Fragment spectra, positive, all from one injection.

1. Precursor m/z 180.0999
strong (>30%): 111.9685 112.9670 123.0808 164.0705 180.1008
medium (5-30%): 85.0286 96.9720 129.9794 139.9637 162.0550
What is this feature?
Ion formula C8H15NNaO2+; adduct and structure open. Another ion of the same compound would help confirm this. Some main peaks are unassigned, so the spectrum may be mixed. Eluted at 129 s.

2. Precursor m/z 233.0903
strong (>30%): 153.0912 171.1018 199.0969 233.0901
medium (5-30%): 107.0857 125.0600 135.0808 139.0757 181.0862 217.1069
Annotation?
Ion C10H14N2NaO3+, likely [M+Na]+ of C10H14N2O3; structure open. Another ion of the same compound would help confirm this. Confidence 0.86. Eluted at 129 s.
Peak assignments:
- 107.0857 C8H11+
- 125.0600 C7H9O2+
- 135.0808 C9H11O+ (loss of CH3N2NaO2)
- 139.0757 C8H11O2+ (loss of C2H3N2NaO)
- 153.0912 C9H13O2+ (loss of CHN2NaO)
- 181.0862 C10H13O3+ (loss of HN2Na)
- 233.0901 C10H14N2NaO3+ precursor

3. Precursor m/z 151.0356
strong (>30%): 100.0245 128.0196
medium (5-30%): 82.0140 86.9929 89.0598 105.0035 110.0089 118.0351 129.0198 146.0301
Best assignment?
Likely magnesium adduct ion: MgC5H7N2O2+. Confidence 0.79. Eluted at 130 s.

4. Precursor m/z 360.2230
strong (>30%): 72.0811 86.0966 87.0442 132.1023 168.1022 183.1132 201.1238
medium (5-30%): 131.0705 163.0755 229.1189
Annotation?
Ion formula probably C14H34NO9+. Another ion of the same compound would help confirm this. Confidence 0.52. Eluted at 130 s.
Peak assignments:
- 72.0811 C4H10N+
- 86.0966 C5H12N+
- 87.0442 C4H7O2+
- 131.0705 C6H11O3+
- 132.1023 C6H14NO2+
- 163.0755 C10H11O2+
- 168.1022 C9H14NO2+

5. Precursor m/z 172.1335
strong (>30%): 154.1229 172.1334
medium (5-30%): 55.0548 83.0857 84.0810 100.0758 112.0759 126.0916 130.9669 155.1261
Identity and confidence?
Ion formula C9H18NO2+; adduct and structure open. A better scan would help confirm this. Confidence 0.98. Eluted at 130 s.
Peak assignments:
- 55.0548 C4H7+
- 83.0857 C6H11+ (loss of C3H7NO2)
- 84.0810 C5H10N+ (loss of C4H8O2)
- 100.0758 C5H10NO+ (loss of C4H8O)
- 112.0759 C6H10NO+ (loss of C3H8O)
- 126.0916 C7H12NO+ (loss of C2H6O)
- 154.1229 C9H16NO+ (loss of H2O)
- 172.1334 C9H18NO2+ precursor

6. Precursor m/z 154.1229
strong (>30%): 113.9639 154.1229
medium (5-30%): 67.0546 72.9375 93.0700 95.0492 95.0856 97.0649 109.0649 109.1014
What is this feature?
Ion formula C9H16NO+; adduct and structure open. Confidence 0.90. Eluted at 131 s.
Structure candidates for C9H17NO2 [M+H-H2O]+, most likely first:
- gabapentin, NCC1(CC(=O)O)CCCCC1 0.28
- none of these 0.72
Peak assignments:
- 67.0546 C5H7+ (loss of C4H9NO)
- 93.0700 C7H9+ (loss of C2H7NO)
- 95.0492 C6H7O+ (loss of C3H9N)
- 95.0856 C7H11+ (loss of C2H5NO)
- 97.0649 C6H9O+ (loss of C3H7N)
- 109.0649 C7H9O+ (loss of C2H7N)
- 109.1014 C8H13+ (loss of CH3NO)
- 154.1229 C9H16NO+ precursor

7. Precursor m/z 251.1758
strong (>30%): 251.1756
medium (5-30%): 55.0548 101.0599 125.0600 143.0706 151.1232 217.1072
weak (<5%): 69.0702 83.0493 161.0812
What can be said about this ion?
Ion formula probably C14H23N2O2+. A better scan would help confirm this. Confidence 0.82. Eluted at 131 s.
Peak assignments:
- 55.0548 C4H7+
- 69.0702 C5H9+
- 83.0493 C5H7O+
- 101.0599 C5H9O2+
- 125.0600 C7H9O2+
- 151.1232 C9H15N2+
- 251.1756 C14H23N2O2+ precursor

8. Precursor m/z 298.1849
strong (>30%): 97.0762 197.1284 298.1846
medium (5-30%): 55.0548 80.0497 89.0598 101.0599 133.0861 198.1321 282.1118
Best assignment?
Ion formula probably C15H25N2O4+. What was isolated is the M+1 isotope of that ion. Confidence 0.62. Eluted at 131 s.

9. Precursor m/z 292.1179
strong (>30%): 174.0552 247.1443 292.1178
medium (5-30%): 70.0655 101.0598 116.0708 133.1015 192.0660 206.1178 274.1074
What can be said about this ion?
Losses from the precursor: H2O to 274.1074, C3H2O3 to 206.1178. Small ions: 133.1015 C10H13+, 116.0708 C5H10NO2+, 101.0598 C5H9O2+, 70.0655 C4H8N+. No formula scored well. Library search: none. Eluted at 132 s.

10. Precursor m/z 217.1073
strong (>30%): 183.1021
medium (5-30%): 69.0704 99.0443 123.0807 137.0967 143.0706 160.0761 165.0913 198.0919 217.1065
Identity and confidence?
Ion C10H17O5+, likely [M+H]+ of C10H16O5; structure open. A better scan would help confirm this. Confidence 0.76. Eluted at 133 s.
Peak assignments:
- 69.0704 C5H9+
- 99.0443 C5H7O2+
- 123.0807 C8H11O+ (loss of C2H6O4)
- 137.0967 C9H13O+ (loss of CH4O4)
- 143.0706 C7H11O3+ (loss of C3H6O2)
- 217.1065 C10H17O5+ precursor

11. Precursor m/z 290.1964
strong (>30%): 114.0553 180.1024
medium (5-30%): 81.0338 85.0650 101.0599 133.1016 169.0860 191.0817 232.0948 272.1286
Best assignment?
Ion C14H28NO5+, likely [M+H]+ of C14H27NO5; structure open. A better scan would help confirm this. Confidence 0.74. Eluted at 137 s.
Peak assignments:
- 81.0338 C5H5O+
- 85.0650 C5H9O+
- 101.0599 C5H9O2+
- 114.0553 C5H8NO2+
- 133.1016 C10H13+

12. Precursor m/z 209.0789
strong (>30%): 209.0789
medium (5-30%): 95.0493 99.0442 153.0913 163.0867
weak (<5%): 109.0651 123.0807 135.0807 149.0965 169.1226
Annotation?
Small ions: 123.0807 C8H11O+, 109.0651 C7H9O+, 99.0442 C5H7O2+, 95.0493 C6H7O+. No formula scored well. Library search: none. Eluted at 137 s.

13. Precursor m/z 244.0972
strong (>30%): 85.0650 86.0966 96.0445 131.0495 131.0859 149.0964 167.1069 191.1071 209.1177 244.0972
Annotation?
Ion formula probably C14H14NO3+. Eluted at 139 s.

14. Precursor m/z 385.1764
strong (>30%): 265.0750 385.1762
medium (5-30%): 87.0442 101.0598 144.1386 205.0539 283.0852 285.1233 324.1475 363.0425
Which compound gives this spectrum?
Ion C21H25N2O5+, likely [M+H]+ of C21H24N2O5; structure open. Confidence 0.73. Eluted at 139 s.
Peak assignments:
- 87.0442 C4H7O2+
- 101.0598 C5H9O2+
- 144.1386 C8H18NO+
- 265.0750 C16H11NO3+•
- 283.0852 C16H13NO4+•
- 285.1233 C16H17N2O3+
- 324.1475 C19H20N2O3+•
- 385.1762 C21H25N2O5+ precursor

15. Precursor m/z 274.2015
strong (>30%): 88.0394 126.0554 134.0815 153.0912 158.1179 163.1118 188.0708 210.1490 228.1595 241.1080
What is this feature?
Ion formula probably C14H28NO4+. Confidence 0.63. Eluted at 140 s.
Peak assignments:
- 88.0394 C3H6NO2+
- 126.0554 C6H8NO2+
- 134.0815 C5H12NO3+
- 158.1179 C8H16NO2+
- 163.1118 C11H15O+
- 210.1490 C12H20NO2+ (loss of C2H8O2)
- 228.1595 C12H22NO3+ (loss of C2H6O)

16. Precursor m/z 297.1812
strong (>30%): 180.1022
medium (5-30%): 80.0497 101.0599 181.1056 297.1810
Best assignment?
Ion formula probably C15H25N2O4+. A better scan would help confirm this. Confidence 0.74. Eluted at 141 s.
Peak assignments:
- 80.0497 C5H6N+
- 101.0599 C5H9O2+
- 180.1022 C10H14NO2+
- 297.1810 C15H25N2O4+ precursor

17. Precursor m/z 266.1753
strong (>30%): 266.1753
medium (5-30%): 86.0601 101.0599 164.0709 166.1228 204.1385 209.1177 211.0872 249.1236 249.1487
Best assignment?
Ion C15H24NO3+, likely [M+H]+ of C15H23NO3; structure open. Confidence 0.84. Eluted at 141 s.
Peak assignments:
- 86.0601 C4H8NO+
- 101.0599 C5H9O2+
- 164.0709 C9H10NO2+
- 166.1228 C10H16NO+
- 204.1385 C13H18NO+ (loss of C2H6O2)
- 209.1177 C12H17O3+ (loss of C3H7N)
- 249.1487 C15H21O3+ (loss of NH3)
- 266.1753 C15H24NO3+ precursor

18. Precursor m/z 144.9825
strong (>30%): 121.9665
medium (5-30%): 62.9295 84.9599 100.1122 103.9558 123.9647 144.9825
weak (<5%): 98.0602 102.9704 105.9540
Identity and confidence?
Reads as inorganic or metal-containing ion. Confidence 0.80. Eluted at 142 s.

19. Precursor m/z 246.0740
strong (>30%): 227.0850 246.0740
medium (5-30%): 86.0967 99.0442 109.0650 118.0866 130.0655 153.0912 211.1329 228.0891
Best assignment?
Ion formula C11H13NNaO4+; adduct and structure open. Another ion of the same compound would help confirm this. Eluted at 143 s.

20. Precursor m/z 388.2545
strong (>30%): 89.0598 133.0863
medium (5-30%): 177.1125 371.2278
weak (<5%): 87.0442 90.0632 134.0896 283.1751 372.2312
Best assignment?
Likely Octaethylene glycol, OCCOCCOCCOCCOCCOCCOCCOCCO (C16H34O9, [M+NH4]+). Class: Organooxygen compounds. Confidence 0.90. Eluted at 144 s.
Structure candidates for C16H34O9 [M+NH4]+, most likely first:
- Octaethylene glycol, OCCOCCOCCOCCOCCOCCOCCOCCO 0.90
- none of these 0.10
Peak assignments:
- 89.0598 C4H9O2+ (*CCOCCO)
- 133.0863 C6H13O3+ (*CCOCCOCCO)
- 177.1125 C8H17O4+ (*CCOCCOCCOCCO)
- 371.2278 C16H35O9+ (loss of NH3)

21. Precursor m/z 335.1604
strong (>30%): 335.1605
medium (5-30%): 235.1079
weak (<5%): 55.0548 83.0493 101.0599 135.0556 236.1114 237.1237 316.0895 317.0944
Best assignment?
Ion formula probably C17H23N2O5+. A better scan would help confirm this. Confidence 0.84. Eluted at 144 s.
Peak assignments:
- 55.0548 C4H7+
- 83.0493 C5H7O+
- 101.0599 C5H9O2+
- 135.0556 C7H7N2O+
- 235.1079 C12H15N2O3+
- 237.1237 C12H17N2O3+ (loss of C5H6O2)
- 335.1605 C17H23N2O5+ precursor

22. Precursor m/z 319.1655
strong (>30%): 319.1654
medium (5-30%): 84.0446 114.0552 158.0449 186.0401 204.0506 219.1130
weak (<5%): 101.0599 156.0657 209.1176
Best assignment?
Ion formula probably C17H23N2O4+. Confidence 0.52. Eluted at 145 s.
Peak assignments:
- 84.0446 C4H6NO+
- 101.0599 C5H9O2+
- 114.0552 C5H8NO2+
- 156.0657 C7H10NO3+
- 158.0449 C6H8NO4+
- 209.1176 C12H17O3+
- 219.1130 C12H15N2O2+
- 319.1654 C17H23N2O4+ precursor

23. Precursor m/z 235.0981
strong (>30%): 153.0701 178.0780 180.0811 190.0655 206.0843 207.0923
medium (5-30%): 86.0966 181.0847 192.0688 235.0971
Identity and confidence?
Ion C14H11N4+, likely [M+H]+ of C14H10N4; structure open. Eluted at 145 s.

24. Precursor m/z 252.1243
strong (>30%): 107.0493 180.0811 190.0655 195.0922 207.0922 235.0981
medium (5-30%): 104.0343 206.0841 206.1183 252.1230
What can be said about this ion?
Ion formula probably C14H14N5+. Eluted at 145 s.

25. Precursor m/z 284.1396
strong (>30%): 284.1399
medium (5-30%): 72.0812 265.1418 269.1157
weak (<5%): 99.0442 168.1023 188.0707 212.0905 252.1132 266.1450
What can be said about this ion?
Ion formula probably C16H18N3O2+. Confidence 0.63. Eluted at 146 s.
Peak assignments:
- 72.0812 C4H10N+
- 99.0442 C5H7O2+
- 168.1023 C9H14NO2+
- 188.0707 C11H10NO2+ (loss of C5H8N2)
- 252.1132 C15H14N3O+ (loss of CH4O)
- 269.1157 C15H15N3O2+•
- 284.1399 C16H18N3O2+ precursor

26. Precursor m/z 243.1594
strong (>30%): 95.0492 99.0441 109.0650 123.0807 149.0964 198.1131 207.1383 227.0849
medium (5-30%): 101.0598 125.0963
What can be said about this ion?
Losses from the precursor: 2 H2O to 207.1383. Small ions: 125.0963 C8H13O+, 123.0807 C8H11O+, 109.0650 C7H9O+, 101.0598 C5H9O2+, 99.0441 C5H7O2+, 95.0492 C6H7O+. No formula scored well. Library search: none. Eluted at 146 s.

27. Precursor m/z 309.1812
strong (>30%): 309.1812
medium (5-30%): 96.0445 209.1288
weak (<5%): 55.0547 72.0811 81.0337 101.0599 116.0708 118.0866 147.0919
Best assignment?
Ion formula C16H25N2O4+; adduct and structure open. A better scan would help confirm this. Confidence 0.94. Eluted at 147 s.
Peak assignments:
- 55.0547 C4H7+
- 72.0811 C4H10N+
- 81.0337 C5H5O+
- 96.0445 C5H6NO+
- 101.0599 C5H9O2+
- 116.0708 C5H10NO2+
- 118.0866 C5H12NO2+
- 147.0919 C9H11N2+
- 209.1288 C11H17N2O2+
- 309.1812 C16H25N2O4+ precursor

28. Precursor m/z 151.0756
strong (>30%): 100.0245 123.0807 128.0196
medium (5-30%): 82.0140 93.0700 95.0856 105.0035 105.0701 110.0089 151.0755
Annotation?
Ion formula C9H11O2+; adduct and structure open. Some main peaks are unassigned, so the spectrum may be mixed. Eluted at 148 s.

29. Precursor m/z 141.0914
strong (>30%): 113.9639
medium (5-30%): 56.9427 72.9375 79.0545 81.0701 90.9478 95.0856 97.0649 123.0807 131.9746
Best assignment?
Ion C8H13O2+, likely [M+H]+ of C8H12O2; structure open. Some main peaks are unassigned, so the spectrum may be mixed. Eluted at 148 s.

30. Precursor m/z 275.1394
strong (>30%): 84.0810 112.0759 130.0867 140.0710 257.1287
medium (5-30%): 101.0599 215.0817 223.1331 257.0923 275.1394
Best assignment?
Ion C15H19N2O3+, likely [M+H]+ of C15H18N2O3; structure open. A better scan would help confirm this. Confidence 0.90. Eluted at 149 s.
Peak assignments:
- 84.0810 C5H10N+
- 101.0599 C5H9O2+
- 112.0759 C6H10NO+
- 130.0867 C6H12NO2+
- 140.0710 C7H10NO2+
- 215.0817 C12H11N2O2+ (loss of C3H8O)
- 257.1287 C15H17N2O2+ (loss of H2O)
- 275.1394 C15H19N2O3+ precursor

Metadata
Sample origin: Homo sapiens
MS platform: Q Exactive
Study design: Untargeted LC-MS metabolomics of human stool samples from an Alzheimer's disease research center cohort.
Material: stool
Title: U19 Stanford ADRC Samples
Tags: metabolomics, stool samples
